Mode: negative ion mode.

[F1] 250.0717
100.9329 [3.3], 116.9288 [7.1], 117.9268 [2.0]
137.0248 [2.5] [C7H5O3-], 147.0457 [2.2], 164.0712 [6.8] [C9H10NO2-]
179.0569 [15.2], 184.0764 [2.6], 190.0518 [1.9]
193.0513 [2.0], 195.0660 [2.6] [C10H11O4-], 200.0556 [3.4] [C8H10NO5-]
206.0823 [57.0] [C11H12NO3-], 207.0854 [9.1], 225.0758 [7.1]
237.0748 [2.1], 246.0762 [4.7], 250.0715 [100.0] [C12H12NO5- (precursor)]
Call: Likely formula C12H13NO5 ([M-H]-, ion C12H12NO5-).

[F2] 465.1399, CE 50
159.0805 [2.4], 181.0512 [8.6] [C9H9O4-], 187.0767 [25.8] [C12H11O2-]
191.0361 [1.5], 202.1002 [22.8] [C13H14O2-•], 203.1014 [1.5]
217.1214 [1.4], 223.0606 [3.7], 244.0730 [1.5]
259.0972 [2.7], 261.1115 [16.3], 291.1211 [2.7]
335.1146 [29.9] [C17H19O7-], 379.1037 [51.8] [C18H19O9-], 405.1187 [3.8]
423.0929 [100.0] [C19H19O11-], 424.0963 [4.4], 465.1422 [19.9] [C22H25O11- (precursor)]
Call: Best ion formula, uncertain: C22H25O11-. This ion alone may not settle the call.

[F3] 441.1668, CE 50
120.0459 [1.6], 144.0442 [2.8], 145.0518 [3.2]
158.0603 [6.5] [C10H8NO-], 278.1059 [3.0], 279.1142 [100.0] [C17H15N2O2-]
280.1172 [16.0], 441.1673 [61.9] [C23H25N2O7- (precursor)]
Call: Likely formula C23H26N2O7 ([M-H]-, ion C23H25N2O7-).
Ranked candidates for C23H26N2O7 [M-H]-: Cc1cc(OC2OC(CO)C(O)C(O)C2O)c2c(Cc3ccc4c(c3)CCO4)[nH]nc2c1 0.13; Cc1[nH]nc(OC2OC(CO)C(O)C(O)C2O)c1Cc1ccc(-c2ccc(O)cc2)cc1 0.04; something else 0.83
